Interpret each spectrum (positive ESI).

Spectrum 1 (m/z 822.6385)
over 50%:
184.0734 [C5H15NO4P+]
15 to 50%:
86.0965 [C5H12N+]
up to 15%:
185.0768, 146.9818, 125.0000 [C2H6O4P+], 104.1069, 60.0813
Interpretation: Probably PC O-40:5, C48H88NO7P, as [M+H]+. (p = 0.89). Retention time: 7.1 min.

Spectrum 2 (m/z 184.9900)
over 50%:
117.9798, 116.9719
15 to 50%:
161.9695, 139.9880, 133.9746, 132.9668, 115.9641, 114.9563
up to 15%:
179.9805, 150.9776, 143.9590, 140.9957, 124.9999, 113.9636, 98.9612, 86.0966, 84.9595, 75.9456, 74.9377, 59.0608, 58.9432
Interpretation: Likely inorganic or metal-containing ion. (p = 0.80). Retention time: 7.2 min.

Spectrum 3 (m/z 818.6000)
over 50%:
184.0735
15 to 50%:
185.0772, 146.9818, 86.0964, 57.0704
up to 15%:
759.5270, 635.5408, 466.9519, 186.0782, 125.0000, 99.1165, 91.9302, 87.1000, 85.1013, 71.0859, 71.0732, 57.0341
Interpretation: Low-mass fragments fit 86.0964 C5H12N+, 85.1013 C6H13+, 71.0859 C5H11+, 57.0704 C4H9+, 57.0341 C3H5O+. Retention time: 7.2 min.

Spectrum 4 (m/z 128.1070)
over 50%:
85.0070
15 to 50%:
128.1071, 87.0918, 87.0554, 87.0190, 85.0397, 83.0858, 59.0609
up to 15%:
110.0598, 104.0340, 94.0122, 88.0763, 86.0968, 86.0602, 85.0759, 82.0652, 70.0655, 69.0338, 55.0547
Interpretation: Ion formula C7H14NO+; adduct and structure open. Much of the strong signal is not assigned to this ion. Retention time: 7.3 min.

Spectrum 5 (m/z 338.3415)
over 50%:
338.3416 [C22H44NO+ precursor], 97.1012 [C7H13+], 95.0855 [C7H11+], 83.0857 [C6H11+], 81.0700 [C6H9+], 69.0702 [C5H9+], 57.0704 [C4H9+]
15 to 50%:
321.3149 [C22H41O+], 303.3042 [C22H39+], 163.1483 [C12H19+], 149.1326 [C11H17+], 135.1168 [C10H15+], 128.1069 [C7H14NO+], 125.0962 [C8H13O+], 123.1166 [C9H15+], 121.1012 [C9H13+], 114.0913 [C6H12NO+], 111.1168 [C8H15+], 111.0805 [C7H11O+], 109.1012 [C8H13+], 107.0855 [C8H11+], 100.0756 [C5H10NO+], 97.0648 [C6H9O+], 93.0698 [C7H9+], 85.1013 [C6H13+], 71.0858 [C5H11+], 67.0546 [C5H7+], 55.0547 [C4H7+]
Interpretation: Ion C22H44NO+, likely [M+H]+ of C22H43NO; structure open. Class: Fatty Acyls. (p = 0.95). Retention time: 7.3 min.

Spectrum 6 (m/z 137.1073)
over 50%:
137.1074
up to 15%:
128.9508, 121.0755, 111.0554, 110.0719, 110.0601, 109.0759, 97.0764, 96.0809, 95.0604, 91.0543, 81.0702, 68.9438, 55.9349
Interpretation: Ion C8H13N2+, likely [M+H]+ of C8H12N2; structure open. Retention time: 7.3 min.

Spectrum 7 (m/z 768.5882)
over 50%:
184.0735 [C5H15NO4P+]
15 to 50%:
86.0965 [C5H12N+]
up to 15%:
709.5172, 146.9817, 124.9998, 85.1013, 83.0856, 69.0702, 57.0704
Interpretation: Best ion formula, uncertain: C44H83NO7P+. Class: Glycerophospholipids. (p = 0.85). Retention time: 7.3 min.

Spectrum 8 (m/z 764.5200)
over 50%:
184.0736 [C5H15NO4P+]
15 to 50%:
623.5024, 185.0770, 86.0966 [C5H12N+]
up to 15%:
661.6010, 654.2491, 624.5024, 597.5261, 248.2938, 234.8218, 198.9294, 186.0784, 131.0859, 109.1014 [C8H13+], 105.0701 [C8H9+], 95.0855 [C7H11+], 93.0702 [C7H9+], 91.0542 [C7H7+], 81.0699 [C6H9+], 71.0860, 68.9442, 67.0548 [C5H7+], 57.0705 [C4H9+]
Interpretation: Best ion formula, uncertain: C43H75NO8P+. Class: Glycerophospholipids. (p = 0.76). Retention time: 7.6 min.

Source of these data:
Organism or sample type: Homo sapiens
Mass spectrometer: Q Exactive
Preparation in this study: DDA LC-MS/MS on Q Exactive; plasma (NIST SRM 1950) alone or spiked with PEG or swab extract.
This injection: material: plasma (NIST SRM 1950); treatment: spiked with polyethylene glycol; method: DDA, Q Exactive
Study: KendrickMassFilter EvaluationDataset PUBLIC
Accession: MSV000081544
